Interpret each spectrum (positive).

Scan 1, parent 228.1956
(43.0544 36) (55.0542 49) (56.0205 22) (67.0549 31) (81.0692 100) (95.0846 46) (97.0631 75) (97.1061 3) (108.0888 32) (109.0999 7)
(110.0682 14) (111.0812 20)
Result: Ion formula C13H26NO2+; adduct and structure open. This scan alone may not settle the call. Retention time: 42.8 min.
Peaks:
43.0544 C3H7+ (C10H19NO2 lost)
55.0542 C4H7+ (C9H19NO2 lost)
67.0549 C5H7+ (C8H19NO2 lost)
81.0692 C6H9+ (C7H17NO2 lost)
95.0846 C7H11+ (C6H15NO2 lost)
111.0812 C7H11O+ (C6H15NO lost)

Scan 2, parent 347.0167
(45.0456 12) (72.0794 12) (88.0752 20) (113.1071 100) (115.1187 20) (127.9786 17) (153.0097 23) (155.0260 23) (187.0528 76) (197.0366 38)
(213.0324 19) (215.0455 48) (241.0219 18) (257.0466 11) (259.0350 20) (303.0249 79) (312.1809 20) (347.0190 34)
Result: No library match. No confident formula. Losses from the precursor: CO2 to 303.0249. By mass alone: 113.1071 C6H13N2+, 88.0752 C4H10NO+. Retention time: 43.6 min.

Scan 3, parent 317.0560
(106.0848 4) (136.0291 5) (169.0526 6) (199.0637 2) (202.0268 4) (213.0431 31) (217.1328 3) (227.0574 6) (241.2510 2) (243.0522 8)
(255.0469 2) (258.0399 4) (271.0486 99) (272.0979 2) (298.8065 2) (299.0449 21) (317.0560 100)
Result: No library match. Tentative formulas, best first: C10H13N4O6S+, score 0.32. Losses from the precursor: H2O to 299.0449, CH2O2 to 271.0486. Retention time: 42.6 min.

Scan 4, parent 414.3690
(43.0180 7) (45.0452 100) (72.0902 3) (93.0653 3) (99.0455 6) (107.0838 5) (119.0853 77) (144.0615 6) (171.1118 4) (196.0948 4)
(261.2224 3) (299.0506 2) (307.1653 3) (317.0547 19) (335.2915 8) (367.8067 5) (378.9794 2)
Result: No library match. Tentative formulas, best first: C23H48N3O3+, score 0.37. By mass alone: 119.0853 C9H11+, 43.0180 C2H3O+. Retention time: 42.6 min.

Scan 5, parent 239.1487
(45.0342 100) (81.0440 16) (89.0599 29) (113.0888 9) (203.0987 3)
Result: [M+H]+ of C10H22O6; probably pentaethylene glycol, OCCOCCOCCOCCOCCO or a near isomer. Retention time: 43.6 min.
Possible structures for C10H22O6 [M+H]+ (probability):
0.40 pentaethylene glycol, OCCOCCOCCOCCOCCO
0.60 not listed
Peaks:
45.0342 C2H5O+ (C8H18O5 lost)
89.0599 C4H9O2+ (C6H14O4 lost)

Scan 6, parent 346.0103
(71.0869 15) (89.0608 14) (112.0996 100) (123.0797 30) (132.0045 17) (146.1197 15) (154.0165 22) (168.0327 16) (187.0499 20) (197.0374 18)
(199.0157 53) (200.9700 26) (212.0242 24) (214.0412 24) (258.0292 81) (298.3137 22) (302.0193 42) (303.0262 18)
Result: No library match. No confident formula. Losses from the precursor: CO2 to 302.0193. Retention time: 43.4 min.

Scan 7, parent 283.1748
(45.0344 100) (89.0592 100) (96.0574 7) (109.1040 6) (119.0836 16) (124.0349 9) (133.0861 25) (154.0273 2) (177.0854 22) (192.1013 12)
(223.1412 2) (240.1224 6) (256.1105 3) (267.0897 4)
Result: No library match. No confident formula. By mass alone: 133.0861 C6H13O3+, 89.0592 C4H9O2+. Retention time: 43.2 min.

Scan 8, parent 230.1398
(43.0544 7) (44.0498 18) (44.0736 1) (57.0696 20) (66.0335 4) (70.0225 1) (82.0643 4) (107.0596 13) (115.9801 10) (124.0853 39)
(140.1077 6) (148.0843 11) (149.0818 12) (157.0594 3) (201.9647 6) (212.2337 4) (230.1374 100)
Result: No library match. No confident formula. By mass alone: 140.1077 C8H14NO+, 107.0596 C6H7N2+, 82.0643 C5H8N+, 66.0335 C4H4N+, 57.0696 C4H9+, 44.0498 C2H6N+, 43.0544 C3H7+. Retention time: 42.6 min.

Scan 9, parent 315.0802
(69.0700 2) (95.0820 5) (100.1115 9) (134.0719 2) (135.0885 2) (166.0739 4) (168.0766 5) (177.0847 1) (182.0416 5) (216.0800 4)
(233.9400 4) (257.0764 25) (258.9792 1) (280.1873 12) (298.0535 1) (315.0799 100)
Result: Tentatively EDTA, O=C(O)CN(CCN(CC(=O)O)CC(=O)O)CC(=O)O or a related isomer (C10H16N2O8, [M+Na]+). Likely class: Carboxylic acids and derivatives. Retention time: 42.9 min.
Possible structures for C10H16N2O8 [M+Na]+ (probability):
0.39 EDTA, O=C(O)CN(CCN(CC(=O)O)CC(=O)O)CC(=O)O
0.04 3,4-diamino-3,4-bis(carboxymethyl)hexanedioic acid, NC(CC(=O)O)(CC(=O)O)C(N)(CC(=O)O)CC(=O)O
0.57 not listed
Peaks:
69.0700 C5H9+
100.1115 C6H14N+
135.0885 C6H12N2Na+ (C4H4O8 lost)
166.0739 C8H10N2O2+•
182.0416 C6H9NNaO4+ (C4H7NO4 lost)
257.0764 C10H13N2O6+ (H3NaO2 lost)
315.0799 precursor

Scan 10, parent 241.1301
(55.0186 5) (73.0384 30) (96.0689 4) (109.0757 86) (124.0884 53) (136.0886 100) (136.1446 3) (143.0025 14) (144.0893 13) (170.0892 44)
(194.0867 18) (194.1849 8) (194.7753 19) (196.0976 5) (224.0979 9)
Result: Tentatively Anserine, Cn1cncc1CC(NC(=O)CCN)C(=O)O or a related isomer (C10H16N4O3, [M+H]+). Retention time: 43.4 min.
Possible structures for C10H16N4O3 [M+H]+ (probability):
0.39 Anserine, Cn1cncc1CC(NC(=O)CCN)C(=O)O
0.14 Balenine, Cn1cnc(CC(NC(=O)CCN)C(=O)O)c1
0.47 not listed
Peaks:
55.0186 C3H3O+ (C7H14N4O2 lost)
109.0757 C6H9N2+ (C4H8N2O3 lost)

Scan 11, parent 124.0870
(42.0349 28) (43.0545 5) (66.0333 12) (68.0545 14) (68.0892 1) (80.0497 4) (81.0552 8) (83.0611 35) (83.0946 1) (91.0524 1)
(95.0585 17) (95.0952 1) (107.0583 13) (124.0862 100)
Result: Ion formula C6H10N3+; adduct and structure open. This scan alone may not settle the call. Retention time: 43.2 min.

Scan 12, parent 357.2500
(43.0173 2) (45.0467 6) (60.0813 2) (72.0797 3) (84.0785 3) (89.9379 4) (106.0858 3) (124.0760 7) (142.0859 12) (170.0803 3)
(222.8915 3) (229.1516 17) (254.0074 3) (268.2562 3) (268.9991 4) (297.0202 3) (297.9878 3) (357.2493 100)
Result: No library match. No confident formula. By mass alone: 124.0760 C7H10NO+, 106.0858 C4H12NO2+, 60.0813 C3H10N+, 43.0173 C2H3O+. Retention time: 43.4 min.

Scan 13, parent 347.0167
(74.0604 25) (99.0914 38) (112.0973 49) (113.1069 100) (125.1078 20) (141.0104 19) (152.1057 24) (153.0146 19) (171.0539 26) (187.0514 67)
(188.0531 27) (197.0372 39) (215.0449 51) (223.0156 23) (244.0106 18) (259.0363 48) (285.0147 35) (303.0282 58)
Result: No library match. No confident formula. By mass alone: 125.1078 C7H13N2+, 113.1069 C6H13N2+, 99.0914 C5H11N2+, 74.0604 C3H8NO+. Retention time: 42.5 min.

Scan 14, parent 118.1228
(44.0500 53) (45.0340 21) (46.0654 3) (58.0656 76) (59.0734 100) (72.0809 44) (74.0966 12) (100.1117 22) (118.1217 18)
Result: Likely N,N-Diethylethanolamine, CCN(CC)CCO (C6H15NO, [M+H]+). Retention time: 43.4 min.
Possible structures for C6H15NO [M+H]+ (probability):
0.80 N,N-Diethylethanolamine, CCN(CC)CCO
0.20 not listed
Peaks:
44.0500 C2H6N+ (C4H10O lost)
45.0340 C2H5O+ (C4H11N lost)
58.0656 C3H8N+ (C3H8O lost)
72.0809 C4H10N+ (C2H6O lost)
74.0966 C4H12N+ (C2H4O lost)
100.1117 C6H14N+ (H2O lost)
118.1217 precursor

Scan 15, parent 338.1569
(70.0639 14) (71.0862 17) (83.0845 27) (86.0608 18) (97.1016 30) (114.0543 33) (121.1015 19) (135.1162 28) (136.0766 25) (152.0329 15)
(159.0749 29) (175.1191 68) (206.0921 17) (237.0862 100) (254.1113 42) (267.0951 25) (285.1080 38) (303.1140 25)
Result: C12H24N3O8+; most likely C12H23N3O8 as [M+H]+. No structure assigned. This scan alone may not settle the call. Retention time: 42.8 min.
Peaks:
71.0862 C5H11+
83.0845 C6H11+
86.0608 C4H8NO+
97.1016 C7H13+
114.0543 C5H8NO2+
121.1015 C9H13+
135.1162 C10H15+
206.0921 C10H12N3O2+ (C2H12O6 lost)
237.0862 C11H13N2O4+ (CH11NO4 lost)
285.1080 C12H17N2O6+ (2 H2O + NH3 lost)

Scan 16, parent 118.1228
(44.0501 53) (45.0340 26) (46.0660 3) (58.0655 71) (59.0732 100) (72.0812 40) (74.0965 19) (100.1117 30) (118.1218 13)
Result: Likely N,N-Diethylethanolamine, CCN(CC)CCO (C6H15NO, [M+H]+). Likely class: Organonitrogen compounds. Retention time: 42.8 min.
Possible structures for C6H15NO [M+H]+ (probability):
0.80 N,N-Diethylethanolamine, CCN(CC)CCO
0.20 not listed
Peaks:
44.0501 C2H6N+ (C4H10O lost)
45.0340 C2H5O+ (C4H11N lost)
58.0655 C3H8N+ (C3H8O lost)
72.0812 C4H10N+ (C2H6O lost)
74.0965 C4H12N+ (C2H4O lost)
100.1117 C6H14N+ (H2O lost)
118.1218 precursor

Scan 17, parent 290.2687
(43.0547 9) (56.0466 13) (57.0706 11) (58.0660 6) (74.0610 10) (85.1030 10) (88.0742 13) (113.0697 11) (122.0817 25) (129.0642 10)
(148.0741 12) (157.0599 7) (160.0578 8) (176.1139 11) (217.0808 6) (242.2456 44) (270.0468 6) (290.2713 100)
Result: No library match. No confident formula. By mass alone: 122.0817 C4H12NO3+, 57.0706 C4H9+, 43.0547 C3H7+. Retention time: 42.8 min.

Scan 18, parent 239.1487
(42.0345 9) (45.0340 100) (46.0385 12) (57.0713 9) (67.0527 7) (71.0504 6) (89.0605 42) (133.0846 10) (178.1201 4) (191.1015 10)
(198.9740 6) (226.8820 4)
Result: Tentatively pentaethylene glycol, OCCOCCOCCOCCOCCO (C10H22O6, [M+H]+). Likely class: Organooxygen compounds. This scan alone may not settle the call. Retention time: 43.1 min.
Possible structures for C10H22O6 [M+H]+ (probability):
0.61 pentaethylene glycol, OCCOCCOCCOCCOCCO
0.39 not listed
Peaks:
45.0340 C2H5O+ (C8H18O5 lost)
89.0605 C4H9O2+ (C6H14O4 lost)

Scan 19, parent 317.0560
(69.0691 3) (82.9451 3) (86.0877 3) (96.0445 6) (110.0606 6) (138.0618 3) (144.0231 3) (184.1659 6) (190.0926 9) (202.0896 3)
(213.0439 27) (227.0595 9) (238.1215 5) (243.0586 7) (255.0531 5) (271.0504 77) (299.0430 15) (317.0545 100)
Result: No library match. Tentative formulas, best first: C10H13N4O6S+, score 0.28; C12H15Cl2N4O2+, score 0.11. Losses from the precursor: CH2O2 to 271.0504. By mass alone: 110.0606 C6H8NO+, 96.0445 C5H6NO+. Retention time: 43.2 min.

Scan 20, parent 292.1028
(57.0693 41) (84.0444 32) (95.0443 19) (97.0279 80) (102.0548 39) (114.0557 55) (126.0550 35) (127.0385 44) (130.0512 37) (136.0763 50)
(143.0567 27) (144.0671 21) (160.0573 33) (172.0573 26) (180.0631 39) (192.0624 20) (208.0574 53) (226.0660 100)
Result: Ion formula C11H18NO8+; adduct and structure open. Likely class: Carboxylic acids and derivatives. Retention time: 43.5 min.
Peaks:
57.0693 C4H9+
84.0444 C4H6NO+
97.0279 C5H5O2+ (C6H13NO6 lost)
102.0548 C4H8NO2+ (C7H10O6 lost)
114.0557 C5H8NO2+ (C6H10O6 lost)
126.0550 C6H8NO2+ (C5H10O6 lost)
127.0385 C6H7O3+ (C5H11NO5 lost)
136.0763 C8H10NO+ (C3H8O7 lost)

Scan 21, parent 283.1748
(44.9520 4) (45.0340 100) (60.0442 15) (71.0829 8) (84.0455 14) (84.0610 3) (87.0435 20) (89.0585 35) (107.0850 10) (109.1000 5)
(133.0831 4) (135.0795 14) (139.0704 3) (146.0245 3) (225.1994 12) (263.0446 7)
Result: C12H27O7+; most likely C12H26O7 as [M+H]+. No structure assigned. This scan alone may not settle the call. Retention time: 42.6 min.
Possible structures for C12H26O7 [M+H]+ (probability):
0.31 Hexaethylene glycol, OCCOCCOCCOCCOCCOCCO
0.69 not listed
Peaks:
45.0340 C2H5O+
87.0435 C4H7O2+ (C8H20O5 lost)
107.0850 C8H11+ (C4H16O7 lost)
135.0795 C9H11O+ (C3H16O6 lost)

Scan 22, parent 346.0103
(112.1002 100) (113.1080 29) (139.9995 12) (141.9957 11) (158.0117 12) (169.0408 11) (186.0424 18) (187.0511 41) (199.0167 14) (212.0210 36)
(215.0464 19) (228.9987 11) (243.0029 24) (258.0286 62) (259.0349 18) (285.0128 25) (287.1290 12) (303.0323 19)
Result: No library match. No confident formula. By mass alone: 113.1080 C6H13N2+. Retention time: 42.8 min.

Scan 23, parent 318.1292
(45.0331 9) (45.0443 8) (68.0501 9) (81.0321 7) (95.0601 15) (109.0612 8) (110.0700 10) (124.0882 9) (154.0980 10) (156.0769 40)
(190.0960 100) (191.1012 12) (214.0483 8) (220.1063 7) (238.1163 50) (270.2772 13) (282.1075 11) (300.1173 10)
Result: C12H20N3O7+; most likely C12H19N3O7 as [M+H]+. No structure assigned. Likely class: Carboxylic acids and derivatives. Retention time: 43.1 min.
Possible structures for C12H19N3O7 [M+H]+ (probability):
0.19 <small>D</small>-Fructose-<small>L</small>-histidine, O=C(O)C(Cc1cnc[nH]1)NCC(=O)C(O)C(O)C(O)CO
0.12 N-(1-Deoxy-1-fructosyl)histidine, O=C(O)C(Cc1c[nH]cn1)NCC1(O)OC(CO)C(O)C1O
0.05 O=C(O)C(Cc1cnc[nH]1)NCC1(O)OCC(O)C(O)C1O
0.64 not listed
Peaks:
45.0331 C2H5O+
68.0501 C4H6N+
95.0601 C5H7N2+
109.0612 C2H9N2O3+
154.0980 C7H12N3O+ (C5H8O6 lost)
156.0769 C6H10N3O2+ (C6H10O5 lost)
282.1075 C12H16N3O5+ (2 H2O lost)
300.1173 C12H18N3O6+ (H2O lost)

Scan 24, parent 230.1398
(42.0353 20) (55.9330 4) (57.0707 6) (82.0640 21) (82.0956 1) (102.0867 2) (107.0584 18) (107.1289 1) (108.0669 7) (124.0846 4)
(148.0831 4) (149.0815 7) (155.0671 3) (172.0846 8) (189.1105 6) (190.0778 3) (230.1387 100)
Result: Ion formula C12H16N5+; adduct and structure open. This scan alone may not settle the call. Retention time: 43.2 min.

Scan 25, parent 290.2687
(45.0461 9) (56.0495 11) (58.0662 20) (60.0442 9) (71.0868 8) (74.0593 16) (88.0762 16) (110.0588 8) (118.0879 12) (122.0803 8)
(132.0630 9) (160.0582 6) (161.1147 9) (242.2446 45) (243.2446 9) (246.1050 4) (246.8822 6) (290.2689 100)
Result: Ion formula C16H36NO3+; adduct and structure open. This scan alone may not settle the call. Retention time: 43.3 min.

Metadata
Source: Homo sapiens
Instrument: 6545 Q-TOF LC/MS
Dose: 10 uL injection
Dataset: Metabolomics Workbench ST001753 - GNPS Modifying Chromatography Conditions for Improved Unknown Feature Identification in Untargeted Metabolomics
